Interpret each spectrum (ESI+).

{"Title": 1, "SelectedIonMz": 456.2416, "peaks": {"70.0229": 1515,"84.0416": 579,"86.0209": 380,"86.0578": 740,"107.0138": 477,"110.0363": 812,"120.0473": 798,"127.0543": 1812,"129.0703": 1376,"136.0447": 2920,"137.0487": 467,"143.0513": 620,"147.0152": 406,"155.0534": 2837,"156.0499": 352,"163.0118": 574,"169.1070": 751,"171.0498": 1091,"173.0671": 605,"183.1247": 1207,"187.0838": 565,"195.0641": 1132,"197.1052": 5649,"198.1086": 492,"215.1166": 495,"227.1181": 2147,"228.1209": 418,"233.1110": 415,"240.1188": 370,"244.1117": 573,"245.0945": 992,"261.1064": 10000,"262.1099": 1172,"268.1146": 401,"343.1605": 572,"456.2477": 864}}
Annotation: Fragments with one fitting formula: 127.0543 C10H7+. tR 88 s.

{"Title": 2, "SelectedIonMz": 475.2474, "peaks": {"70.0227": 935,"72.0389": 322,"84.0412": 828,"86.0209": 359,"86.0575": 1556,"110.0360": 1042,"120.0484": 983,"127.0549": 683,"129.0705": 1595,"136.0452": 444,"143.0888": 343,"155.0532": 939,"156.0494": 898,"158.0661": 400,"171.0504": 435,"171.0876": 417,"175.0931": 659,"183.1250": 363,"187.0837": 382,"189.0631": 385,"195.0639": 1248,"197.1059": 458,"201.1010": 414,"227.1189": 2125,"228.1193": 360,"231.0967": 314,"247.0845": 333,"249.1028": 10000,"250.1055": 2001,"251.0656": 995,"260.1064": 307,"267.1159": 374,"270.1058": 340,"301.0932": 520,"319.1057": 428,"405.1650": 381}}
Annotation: Fragments with one fitting formula: 127.0549 C10H7+. tR 104 s.

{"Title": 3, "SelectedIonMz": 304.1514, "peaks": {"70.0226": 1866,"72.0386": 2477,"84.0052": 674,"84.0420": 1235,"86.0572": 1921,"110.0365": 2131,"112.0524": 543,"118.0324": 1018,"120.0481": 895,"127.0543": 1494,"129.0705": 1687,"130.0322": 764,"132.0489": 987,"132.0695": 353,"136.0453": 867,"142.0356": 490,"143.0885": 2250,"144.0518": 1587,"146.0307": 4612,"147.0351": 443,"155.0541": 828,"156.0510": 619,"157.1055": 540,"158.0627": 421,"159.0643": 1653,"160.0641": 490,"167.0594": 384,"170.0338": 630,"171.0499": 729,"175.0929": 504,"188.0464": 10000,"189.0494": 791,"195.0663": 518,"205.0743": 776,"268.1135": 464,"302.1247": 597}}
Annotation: Not annotated. tR 126 s.

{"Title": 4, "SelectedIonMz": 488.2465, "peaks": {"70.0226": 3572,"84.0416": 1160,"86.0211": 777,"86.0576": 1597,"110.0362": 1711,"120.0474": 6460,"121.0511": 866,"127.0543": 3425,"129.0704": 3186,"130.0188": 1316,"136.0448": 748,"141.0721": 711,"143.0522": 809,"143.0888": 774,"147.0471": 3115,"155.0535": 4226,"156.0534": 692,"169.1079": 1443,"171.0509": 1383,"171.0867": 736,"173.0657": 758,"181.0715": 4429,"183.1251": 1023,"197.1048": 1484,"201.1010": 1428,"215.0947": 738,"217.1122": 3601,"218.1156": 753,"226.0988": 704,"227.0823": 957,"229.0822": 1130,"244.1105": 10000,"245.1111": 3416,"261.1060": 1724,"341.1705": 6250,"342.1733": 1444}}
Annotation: Fragments with one fitting formula: 169.1079 C7H13N4O+, 127.0543 C10H7+. tR 133 s.

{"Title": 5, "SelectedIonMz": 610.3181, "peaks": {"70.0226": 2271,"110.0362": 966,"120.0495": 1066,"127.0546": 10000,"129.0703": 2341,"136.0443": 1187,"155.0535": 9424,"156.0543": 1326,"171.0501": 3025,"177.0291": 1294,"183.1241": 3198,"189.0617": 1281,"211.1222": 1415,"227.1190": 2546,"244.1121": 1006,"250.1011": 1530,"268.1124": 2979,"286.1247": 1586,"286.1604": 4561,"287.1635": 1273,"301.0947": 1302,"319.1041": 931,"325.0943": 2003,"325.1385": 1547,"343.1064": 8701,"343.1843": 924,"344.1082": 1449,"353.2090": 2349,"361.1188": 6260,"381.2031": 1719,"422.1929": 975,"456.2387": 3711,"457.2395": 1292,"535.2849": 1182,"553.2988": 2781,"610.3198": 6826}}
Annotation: Neutral losses: C2H5NO2 to 535.2849. Fragments with one fitting formula: 127.0546 C10H7+. tR 110 s.

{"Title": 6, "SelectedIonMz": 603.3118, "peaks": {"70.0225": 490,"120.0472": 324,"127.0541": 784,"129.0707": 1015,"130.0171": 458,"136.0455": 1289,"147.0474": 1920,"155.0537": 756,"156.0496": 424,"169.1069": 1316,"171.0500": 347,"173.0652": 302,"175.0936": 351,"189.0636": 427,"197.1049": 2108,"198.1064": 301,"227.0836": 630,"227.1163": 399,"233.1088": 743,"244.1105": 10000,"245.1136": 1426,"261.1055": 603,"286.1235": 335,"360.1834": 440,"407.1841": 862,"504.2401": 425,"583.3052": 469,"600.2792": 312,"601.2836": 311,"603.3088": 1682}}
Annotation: Fragments with one fitting formula: 127.0541 C10H7+. tR 126 s.

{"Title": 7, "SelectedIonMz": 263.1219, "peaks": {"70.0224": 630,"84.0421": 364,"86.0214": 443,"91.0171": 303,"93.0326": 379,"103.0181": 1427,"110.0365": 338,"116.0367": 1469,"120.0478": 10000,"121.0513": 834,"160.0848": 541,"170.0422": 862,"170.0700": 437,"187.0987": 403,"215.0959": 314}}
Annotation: Tentative formulas, best first: C14H19N2OS+ 0.30. tR 131 s.

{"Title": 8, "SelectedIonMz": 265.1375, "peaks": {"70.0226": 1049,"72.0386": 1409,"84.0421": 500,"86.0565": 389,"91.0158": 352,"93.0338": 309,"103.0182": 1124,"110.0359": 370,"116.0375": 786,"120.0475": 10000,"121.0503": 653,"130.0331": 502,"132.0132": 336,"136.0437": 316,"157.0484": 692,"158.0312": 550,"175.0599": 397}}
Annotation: Tentative formulas, best first: C14H21N2OS+ 0.13. tR 94 s.

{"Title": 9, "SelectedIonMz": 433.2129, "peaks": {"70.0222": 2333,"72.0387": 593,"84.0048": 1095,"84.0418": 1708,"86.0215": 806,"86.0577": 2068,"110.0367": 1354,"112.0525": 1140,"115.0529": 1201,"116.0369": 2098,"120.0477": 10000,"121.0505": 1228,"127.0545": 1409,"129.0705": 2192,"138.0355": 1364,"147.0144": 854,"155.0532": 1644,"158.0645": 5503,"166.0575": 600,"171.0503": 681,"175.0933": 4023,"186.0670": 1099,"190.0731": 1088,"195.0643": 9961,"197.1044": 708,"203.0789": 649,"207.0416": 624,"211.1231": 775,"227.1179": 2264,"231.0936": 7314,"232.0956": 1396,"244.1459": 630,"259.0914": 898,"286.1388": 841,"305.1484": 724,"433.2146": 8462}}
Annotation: Fragments with one fitting formula: 127.0545 C10H7+. tR 103 s.

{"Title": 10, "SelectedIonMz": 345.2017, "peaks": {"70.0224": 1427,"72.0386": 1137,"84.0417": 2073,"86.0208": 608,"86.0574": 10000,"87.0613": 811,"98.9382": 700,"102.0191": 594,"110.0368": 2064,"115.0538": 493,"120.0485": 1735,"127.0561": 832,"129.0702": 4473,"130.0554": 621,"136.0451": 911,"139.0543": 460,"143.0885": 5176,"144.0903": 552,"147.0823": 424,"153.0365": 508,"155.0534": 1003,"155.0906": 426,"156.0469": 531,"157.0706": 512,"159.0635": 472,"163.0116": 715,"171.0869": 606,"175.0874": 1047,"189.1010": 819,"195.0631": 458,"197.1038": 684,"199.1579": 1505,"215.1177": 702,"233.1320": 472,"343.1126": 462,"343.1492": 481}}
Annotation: Fragments with one fitting formula: 171.0869 C6H11N4O2+, 102.0191 C3H4NO3+. tR 87 s.

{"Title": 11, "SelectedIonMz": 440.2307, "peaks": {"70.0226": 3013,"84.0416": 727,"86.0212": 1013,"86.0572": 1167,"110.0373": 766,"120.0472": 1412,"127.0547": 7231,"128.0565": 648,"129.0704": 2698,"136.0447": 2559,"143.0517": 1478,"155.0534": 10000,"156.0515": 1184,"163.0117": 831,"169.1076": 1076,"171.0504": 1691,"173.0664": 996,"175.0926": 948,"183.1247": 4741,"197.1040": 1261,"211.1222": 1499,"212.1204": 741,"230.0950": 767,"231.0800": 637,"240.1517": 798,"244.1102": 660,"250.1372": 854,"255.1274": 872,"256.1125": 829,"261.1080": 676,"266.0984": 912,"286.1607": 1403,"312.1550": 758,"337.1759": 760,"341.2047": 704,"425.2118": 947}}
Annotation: Fragments with one fitting formula: 169.1076 C7H13N4O+, 127.0547 C10H7+. tR 72 s.

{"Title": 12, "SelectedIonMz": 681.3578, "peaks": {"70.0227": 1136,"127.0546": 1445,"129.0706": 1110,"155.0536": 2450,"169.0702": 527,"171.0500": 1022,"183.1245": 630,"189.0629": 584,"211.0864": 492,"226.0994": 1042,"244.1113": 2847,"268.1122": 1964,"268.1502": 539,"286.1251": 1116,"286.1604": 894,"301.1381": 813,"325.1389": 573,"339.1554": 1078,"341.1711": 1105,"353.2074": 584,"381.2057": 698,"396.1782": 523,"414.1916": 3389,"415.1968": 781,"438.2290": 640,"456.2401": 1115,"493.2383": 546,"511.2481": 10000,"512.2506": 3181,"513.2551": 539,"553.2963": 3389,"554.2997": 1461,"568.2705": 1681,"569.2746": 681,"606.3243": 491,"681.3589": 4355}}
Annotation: Fragments with one fitting formula: 127.0546 C10H7+. tR 136 s.

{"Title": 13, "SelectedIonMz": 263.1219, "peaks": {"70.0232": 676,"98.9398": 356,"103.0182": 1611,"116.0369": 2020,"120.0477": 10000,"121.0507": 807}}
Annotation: Tentative formulas, best first: C14H19N2OS+ 0.33. tR 111 s.

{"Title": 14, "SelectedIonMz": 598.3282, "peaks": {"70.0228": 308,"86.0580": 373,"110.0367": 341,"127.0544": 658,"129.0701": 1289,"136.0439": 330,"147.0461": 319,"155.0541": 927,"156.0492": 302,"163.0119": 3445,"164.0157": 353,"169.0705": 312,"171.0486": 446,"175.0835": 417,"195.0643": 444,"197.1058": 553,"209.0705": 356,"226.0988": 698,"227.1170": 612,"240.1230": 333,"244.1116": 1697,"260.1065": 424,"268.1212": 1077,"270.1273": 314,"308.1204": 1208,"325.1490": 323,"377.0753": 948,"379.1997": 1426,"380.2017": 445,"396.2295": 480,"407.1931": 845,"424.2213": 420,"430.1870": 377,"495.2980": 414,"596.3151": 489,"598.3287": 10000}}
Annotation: Fragments with one fitting formula: 127.0544 C10H7+. tR 94 s.

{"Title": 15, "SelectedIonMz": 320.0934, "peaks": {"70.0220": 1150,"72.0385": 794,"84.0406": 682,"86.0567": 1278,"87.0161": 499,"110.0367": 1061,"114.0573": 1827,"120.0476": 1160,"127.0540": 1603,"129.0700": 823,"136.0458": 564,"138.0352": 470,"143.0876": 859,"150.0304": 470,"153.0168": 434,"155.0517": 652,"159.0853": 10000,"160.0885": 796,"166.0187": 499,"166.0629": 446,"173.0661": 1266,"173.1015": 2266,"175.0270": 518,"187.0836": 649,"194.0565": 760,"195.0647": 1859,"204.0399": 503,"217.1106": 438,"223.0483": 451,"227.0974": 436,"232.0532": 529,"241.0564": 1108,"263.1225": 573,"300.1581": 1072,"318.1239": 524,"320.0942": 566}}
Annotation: Fragments with one fitting formula: 127.0540 C10H7+. tR 116 s.

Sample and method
Species: Paenibacillus
Instrument: impact HD
Preparation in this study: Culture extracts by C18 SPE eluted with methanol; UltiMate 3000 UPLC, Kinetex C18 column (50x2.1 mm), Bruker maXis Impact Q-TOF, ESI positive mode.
Medium: Nutrient Broth
Time: 96 h
Material: bacterial culture extract
Treatment: coffee extract
Project: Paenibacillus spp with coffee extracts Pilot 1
Keywords: Paenibacillus, Coffee
